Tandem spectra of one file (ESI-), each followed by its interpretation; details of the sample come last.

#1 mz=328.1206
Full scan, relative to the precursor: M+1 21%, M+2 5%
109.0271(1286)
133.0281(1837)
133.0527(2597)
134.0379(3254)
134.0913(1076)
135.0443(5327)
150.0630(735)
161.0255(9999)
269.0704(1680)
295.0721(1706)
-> Likely formula C18H19NO5 ([M-H]-, ion C18H18NO5-). Elutes at 0.3 min. Energy setting: 20.
Assigned peaks: 161.0255 = C9H5O3-; 135.0443 = C8H7O2-; 133.0281 = C8H5O2-
Possible structures for C18H19NO5 [M-H]- (probability): N-trans-Feruloyloctopamine, COc1cc(C=CC(=O)NCC(O)c2ccc(O)cc2)ccc1O (7%); COc1cc(CCNC(=O)C=Cc2ccc(O)c(O)c2)ccc1O (in silico) (3%); something else (90%)

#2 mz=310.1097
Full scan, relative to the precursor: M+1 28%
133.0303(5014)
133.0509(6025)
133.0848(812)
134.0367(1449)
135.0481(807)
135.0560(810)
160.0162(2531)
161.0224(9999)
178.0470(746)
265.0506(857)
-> Likely formula C18H17NO4 ([M-H]-, ion C18H16NO4-). A better scan would help confirm this. Elutes at 0.3 min. Energy setting: 20.
Assigned peaks: 265.0506 = C16H9O4- (C2H7N lost); 133.0509 = C5H9O4-; 133.0303 = C8H5O2-
Possible structures for C18H17NO4 [M-H]- (probability): COC(=Cc1ccc(O)cc1)C(=O)NC=Cc1ccc(O)cc1 (8%); Feruloyl dehydrotyramine, COc1cc(C=CC(=O)NC=Cc2ccc(O)cc2)ccc1O (in silico) (3%); something else (89%)

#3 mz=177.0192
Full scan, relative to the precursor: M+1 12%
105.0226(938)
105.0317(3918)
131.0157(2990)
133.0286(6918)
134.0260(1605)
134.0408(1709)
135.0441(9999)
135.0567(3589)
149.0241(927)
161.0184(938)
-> Ion formula C9H5O4-; adduct and structure open. Much of the strong signal is not assigned to this ion. Elutes at 0.3 min. Energy setting: 20.

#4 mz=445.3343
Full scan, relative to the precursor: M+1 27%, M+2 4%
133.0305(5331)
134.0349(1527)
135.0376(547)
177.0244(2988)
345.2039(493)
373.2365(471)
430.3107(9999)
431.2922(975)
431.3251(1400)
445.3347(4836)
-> Best ion formula, uncertain: C28H45O4-. Elutes at 3.9 min. Energy setting: 20.
Assigned peaks: 445.3347 = C28H45O4- precursor; 373.2365 = C23H33O4- (C5H12 lost); 133.0305 = C8H5O2-
Possible structures for C28H46O4 [M-H]- (probability): octadecyl (E)-3-(4-hydroxy-3-methoxyphenyl)prop-2-enoate, CCCCCCCCCCCCCCCCCCOC(=O)C=Cc1ccc(O)c(OC)c1 (23%); COc1cc(C=CC(=O)OCCCCCCCCCCCCCCCC(C)C)ccc1O (13%); octadecyl (E)-3-(3-hydroxy-4-methoxyphenyl)prop-2-enoate, CCCCCCCCCCCCCCCCCCOC(=O)C=Cc1ccc(OC)c(O)c1 (5%); something else (59%)

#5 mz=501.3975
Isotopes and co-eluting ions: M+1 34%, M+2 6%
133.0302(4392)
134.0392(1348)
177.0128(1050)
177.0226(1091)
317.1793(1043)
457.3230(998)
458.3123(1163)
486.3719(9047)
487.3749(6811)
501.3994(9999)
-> Best ion formula, uncertain: C32H53O4-. Elutes at 4.8 min. Energy setting: 20.

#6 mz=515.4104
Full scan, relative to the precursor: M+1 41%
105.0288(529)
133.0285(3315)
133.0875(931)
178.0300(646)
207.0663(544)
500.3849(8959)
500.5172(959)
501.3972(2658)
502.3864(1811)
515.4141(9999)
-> Best ion formula, uncertain: C33H55O4-. Elutes at 5.0 min. Energy setting: 20.
Assigned peaks: 515.4141 = C33H55O4- precursor; 501.3972 = C32H53O4- (CH2 lost); 207.0663 = C11H11O4-; 133.0285 = C8H5O2-
Possible structures for C33H56O4 [M-H]- (probability): tricosyl 3-(4-hydroxy-3-methoxyphenyl)prop-2-enoate, CCCCCCCCCCCCCCCCCCCCCCCOC(=O)C=Cc1ccc(O)c(OC)c1 (34%); 12-methyldocosyl 3-(4-hydroxy-3-methoxyphenyl)prop-2-enoate, CCCCCCCCCCC(C)CCCCCCCCCCCOC(=O)C=Cc1ccc(O)c(OC)c1 (5%); something else (61%)

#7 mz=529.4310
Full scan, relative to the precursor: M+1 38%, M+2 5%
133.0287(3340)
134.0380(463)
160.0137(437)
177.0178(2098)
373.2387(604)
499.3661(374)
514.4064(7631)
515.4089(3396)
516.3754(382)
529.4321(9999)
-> Best ion formula, uncertain: C34H57O4-. A better scan would help confirm this. Elutes at 5.3 min. Energy setting: 20.
Assigned peaks: 529.4321 = C34H57O4- precursor; 373.2387 = C23H33O4-; 177.0178 = C9H5O4-; 133.0287 = C8H5O2-

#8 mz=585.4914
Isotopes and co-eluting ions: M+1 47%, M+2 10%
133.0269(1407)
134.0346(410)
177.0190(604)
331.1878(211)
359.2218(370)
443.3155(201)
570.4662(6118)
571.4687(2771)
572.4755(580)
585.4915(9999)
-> Tentatively octacosyl (E)-3-(4-hydroxy-3-methoxyphenyl)prop-2-enoate, CCCCCCCCCCCCCCCCCCCCCCCCCCCCOC(=O)C=Cc1ccc(O)c(OC)c1 or a related isomer (C38H66O4, [M-H]-). Class: Cinnamic acids and derivatives. Elutes at 6.4 min. Energy setting: 20.
Assigned peaks: 585.4915 = C38H65O4- precursor; 359.2218 = C22H31O4-; 177.0190 = C9H5O4-
Possible structures for C38H66O4 [M-H]- (probability): octacosyl (E)-3-(4-hydroxy-3-methoxyphenyl)prop-2-enoate, CCCCCCCCCCCCCCCCCCCCCCCCCCCCOC(=O)C=Cc1ccc(O)c(OC)c1 (53%); Erythrinasinate A, CCCCCCCCCCCCCCCCCCCCCCCCCCCCOC(=O)C=Cc1ccc(OC)c(O)c1 (3%); something else (44%)

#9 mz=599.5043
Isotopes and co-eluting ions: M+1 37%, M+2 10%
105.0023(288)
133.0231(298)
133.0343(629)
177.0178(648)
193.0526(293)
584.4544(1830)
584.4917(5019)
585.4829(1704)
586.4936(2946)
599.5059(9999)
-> Best ion formula, uncertain: C39H67O4-. Elutes at 6.6 min. Energy setting: 20.

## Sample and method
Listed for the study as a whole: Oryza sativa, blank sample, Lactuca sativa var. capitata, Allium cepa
Acquired on: Waters Xevo G2 Q-Tof
Run details: cultivar: Danshaku; tissue: subterranean tuber epidermis; organism: Solanum tuberosum
Data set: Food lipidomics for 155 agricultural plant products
